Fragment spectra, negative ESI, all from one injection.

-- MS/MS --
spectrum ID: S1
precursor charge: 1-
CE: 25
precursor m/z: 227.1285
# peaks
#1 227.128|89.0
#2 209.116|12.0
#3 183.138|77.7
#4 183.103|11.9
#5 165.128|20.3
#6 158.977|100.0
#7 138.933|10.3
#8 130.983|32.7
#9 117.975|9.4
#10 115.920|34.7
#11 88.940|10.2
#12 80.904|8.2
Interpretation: The ion is C12H19O4-. The spectrum may be mixed. RT = 14.9 min

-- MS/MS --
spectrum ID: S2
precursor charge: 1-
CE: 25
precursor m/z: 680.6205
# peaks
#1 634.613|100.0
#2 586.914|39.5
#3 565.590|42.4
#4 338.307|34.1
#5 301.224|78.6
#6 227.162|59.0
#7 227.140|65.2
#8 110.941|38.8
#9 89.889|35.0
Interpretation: The ion is C42H82NO5-. RT = 14.9 min

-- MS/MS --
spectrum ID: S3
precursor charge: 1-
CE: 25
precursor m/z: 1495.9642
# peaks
#1 1495.961|25.7 (precursor)
#2 879.449|3.0
#3 799.498|2.0
#4 743.466|17.7
#5 695.467|21.2
#6 463.224|3.2
#7 433.237|14.3 (C21H38O7P-)
#8 415.226|38.3 (C21H36O6P-)
#9 327.233|7.2 (C22H31O2-)
#10 301.214|5.5
#11 283.243|2.5
#12 280.236|3.3
#13 279.233|100.0 (C18H31O2-)
#14 152.995|32.3 (C3H6O5P-)
#15 78.958|16.4
Interpretation: Likely formula C85H142O17P2 ([M-H]-, ion C85H141O17P2-). Class: Glycerophospholipids. RT = 14.9 min

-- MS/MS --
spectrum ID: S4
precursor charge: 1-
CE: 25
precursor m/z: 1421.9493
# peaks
#1 1421.948|32.1 (precursor)
#2 831.456|3.2
#3 805.443|3.1
#4 751.492|2.5
#5 725.477|2.6
#6 695.466|27.1
#7 669.451|26.9
#8 433.236|13.8 (C21H38O7P-)
#9 415.225|38.5 (C21H36O6P-)
#10 407.220|4.7 (C19H36O7P-)
#11 389.210|14.0 (C19H34O6P-)
#12 279.233|100.0 (C18H31O2-)
#13 253.217|33.4 (C16H29O2-)
#14 152.995|36.7 (C3H6O5P-)
#15 96.968|2.6
#16 78.958|19.6
Interpretation: Likely formula C79H140O17P2 ([M-H]-, ion C79H139O17P2-). Class: Glycerophospholipids. RT = 14.9 min

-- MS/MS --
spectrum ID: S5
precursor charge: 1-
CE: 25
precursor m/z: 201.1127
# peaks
#1 201.112|100.0 (precursor)
#2 183.102|17.3 (C10H15O3- (loss of H2O))
#3 183.066|6.3
#4 158.893|9.4
#5 157.122|4.8 (C9H17O2- (loss of CO2))
#6 157.086|10.3 (C8H13O3- (loss of C2H4O))
#7 139.112|29.6 (C9H15O- (loss of CH2O3))
#8 139.076|8.4 (C8H11O2- (loss of C2H6O2))
#9 99.925|4.5
#10 97.028|8.3
#11 95.933|4.8
Interpretation: Tentatively Sebacic acid, O=C(O)CCCCCCCCC(=O)O or a related isomer (C10H18O4, [M-H]-). The spectrum may be mixed. RT = 15.0 min.
Possible structures for C10H18O4 [M-H]- (probability): 0.33 Sebacic acid, O=C(O)CCCCCCCCC(=O)O; 0.67 none of these

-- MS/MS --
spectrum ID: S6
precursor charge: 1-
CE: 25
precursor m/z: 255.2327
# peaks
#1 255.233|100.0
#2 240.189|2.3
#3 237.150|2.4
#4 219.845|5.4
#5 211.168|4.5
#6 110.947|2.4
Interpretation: The ion is C16H31O2-. This scan alone may not settle the call. RT = 15.0 min

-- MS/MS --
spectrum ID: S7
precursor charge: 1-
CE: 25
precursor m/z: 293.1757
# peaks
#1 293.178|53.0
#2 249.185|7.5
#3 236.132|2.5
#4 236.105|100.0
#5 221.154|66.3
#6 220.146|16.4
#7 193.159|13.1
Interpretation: Candidate ion formulas, none certain: C17H25O4- 0.88. If C17H25O4-: main product ions: 249.185 C16H25O2-, 221.154 C14H21O2-, 193.159 C13H21O-. RT = 15.0 min

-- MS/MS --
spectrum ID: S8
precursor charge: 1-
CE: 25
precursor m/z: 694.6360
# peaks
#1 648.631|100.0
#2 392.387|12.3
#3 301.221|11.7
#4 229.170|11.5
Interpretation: The ion is C43H84NO5-. This scan alone may not settle the call. RT = 15.0 min

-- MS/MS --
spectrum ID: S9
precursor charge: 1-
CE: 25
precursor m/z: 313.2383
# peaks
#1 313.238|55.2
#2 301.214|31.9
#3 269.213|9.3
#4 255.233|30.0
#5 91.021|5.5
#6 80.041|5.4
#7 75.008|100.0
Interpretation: Likely formula C18H34O4 ([M-H]-, ion C18H33O4-). RT = 15.0 min

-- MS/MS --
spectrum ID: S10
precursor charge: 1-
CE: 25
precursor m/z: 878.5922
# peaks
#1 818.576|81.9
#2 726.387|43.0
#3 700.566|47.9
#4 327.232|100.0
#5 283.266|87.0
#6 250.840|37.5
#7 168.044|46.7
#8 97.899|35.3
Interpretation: The ion is C49H85NO10P-. This scan alone may not settle the call. RT = 15.0 min

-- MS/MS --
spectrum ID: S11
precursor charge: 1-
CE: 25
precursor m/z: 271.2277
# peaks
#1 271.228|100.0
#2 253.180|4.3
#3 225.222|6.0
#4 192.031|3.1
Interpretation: Best ion formula, uncertain: C16H31O3-. RT = 15.0 min

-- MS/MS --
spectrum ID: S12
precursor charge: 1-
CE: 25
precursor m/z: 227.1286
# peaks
#1 227.129|100.0 (precursor)
#2 209.117|17.9
#3 193.913|11.7
#4 183.139|88.1 (C11H19O2- (loss of CO2))
#5 183.102|19.6 (C10H15O3- (loss of C2H4O))
#6 165.128|17.4 (C11H17O- (loss of CH2O3))
#7 165.091|13.5 (C10H13O2- (loss of C2H6O2))
Interpretation: A weak lead: FA 12:2;O2, C12H20O4, [M-H]-. RT = 15.1 min

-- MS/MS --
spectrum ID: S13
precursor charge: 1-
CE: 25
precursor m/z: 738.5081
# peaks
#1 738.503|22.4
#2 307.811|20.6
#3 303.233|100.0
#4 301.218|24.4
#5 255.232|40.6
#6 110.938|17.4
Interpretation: Likely formula C41H74NO8P ([M-H]-, ion C41H73NO8P-). RT = 15.1 min

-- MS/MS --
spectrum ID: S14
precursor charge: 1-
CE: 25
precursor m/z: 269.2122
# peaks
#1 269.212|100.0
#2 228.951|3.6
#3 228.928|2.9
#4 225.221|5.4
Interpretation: Best ion formula, uncertain: C16H29O3-. RT = 15.1 min

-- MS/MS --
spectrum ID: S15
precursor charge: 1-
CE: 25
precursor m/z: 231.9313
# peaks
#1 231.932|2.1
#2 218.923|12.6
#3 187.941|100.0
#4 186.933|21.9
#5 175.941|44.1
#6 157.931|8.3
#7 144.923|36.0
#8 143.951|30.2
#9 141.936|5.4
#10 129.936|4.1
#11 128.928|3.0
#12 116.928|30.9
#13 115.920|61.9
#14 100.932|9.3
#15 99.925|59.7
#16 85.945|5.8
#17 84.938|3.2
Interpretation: Likely inorganic or metal-containing ion. RT = 15.1 min

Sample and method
MS platform: Thermo Q Exactive Plus Orbitrap
Study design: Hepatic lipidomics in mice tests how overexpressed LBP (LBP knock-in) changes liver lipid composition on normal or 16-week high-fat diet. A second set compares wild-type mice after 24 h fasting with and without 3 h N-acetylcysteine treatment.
Run details: run type: pooled QC; method: negative mode, reversed phase C18; chromatography: Reversed phase; ACQUITY UPLC CSH C18 (100 x 2.1mm,1.7um); material: Liver
Study: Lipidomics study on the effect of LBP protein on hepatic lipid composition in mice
